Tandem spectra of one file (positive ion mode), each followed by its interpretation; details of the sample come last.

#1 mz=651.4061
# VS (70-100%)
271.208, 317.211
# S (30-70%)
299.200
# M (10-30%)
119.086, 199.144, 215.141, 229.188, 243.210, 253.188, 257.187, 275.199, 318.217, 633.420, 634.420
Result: Ion formula probably C36H59O10+. This spectrum alone may not be enough to confirm it. Estimated probability 0.56. tR 876 s.
Peak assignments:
  317.211: C20H29O3+
  299.200: C20H27O2+
  275.199: C18H27O2+
  271.208: C19H27O+
  257.187: C18H25O+
  243.210: C18H27+
  215.141: C15H19O+
  119.086: C9H11+

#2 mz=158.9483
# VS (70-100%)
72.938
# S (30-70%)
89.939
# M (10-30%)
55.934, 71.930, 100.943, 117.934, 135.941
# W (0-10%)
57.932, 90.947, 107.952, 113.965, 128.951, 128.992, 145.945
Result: Reads as inorganic or metal-containing ion. Estimated probability 0.80. tR 1665 s.

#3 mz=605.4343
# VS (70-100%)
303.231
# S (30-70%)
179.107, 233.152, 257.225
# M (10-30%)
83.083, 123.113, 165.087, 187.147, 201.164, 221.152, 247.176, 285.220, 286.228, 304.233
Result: Ion formula probably C36H61O7+. This scan alone may not settle the call. Estimated probability 0.65. tR 949 s.
Peak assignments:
  303.231: C20H31O2+
  285.220: C20H29O+
  257.225: C19H29+
  233.152: C15H21O2+
  221.152: C14H21O2+
  201.164: C15H21+
  187.147: C14H19+
  179.107: C11H15O2+

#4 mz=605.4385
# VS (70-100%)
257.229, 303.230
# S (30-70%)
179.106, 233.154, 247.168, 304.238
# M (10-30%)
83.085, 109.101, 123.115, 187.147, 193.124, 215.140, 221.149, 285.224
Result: Ion formula probably C36H61O7+. This scan alone may not settle the call. Estimated probability 0.72. tR 950 s.
Peak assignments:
  303.230: C20H31O2+
  257.229: C19H29+
  247.168: C16H23O2+
  233.154: C15H21O2+
  215.140: C15H19O+
  193.124: C12H17O2+
  187.147: C14H19+
  179.106: C11H15O2+
  123.115: C9H15+
  109.101: C8H13+
  83.085: C6H11+

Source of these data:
Organism or sample type: Eremophila lachnocalyx
Mass spectrometer: micrOTOF-Q II
Sample metadata: setting: eremean; material: leaf extract; phylogenetic clade: h
Dataset: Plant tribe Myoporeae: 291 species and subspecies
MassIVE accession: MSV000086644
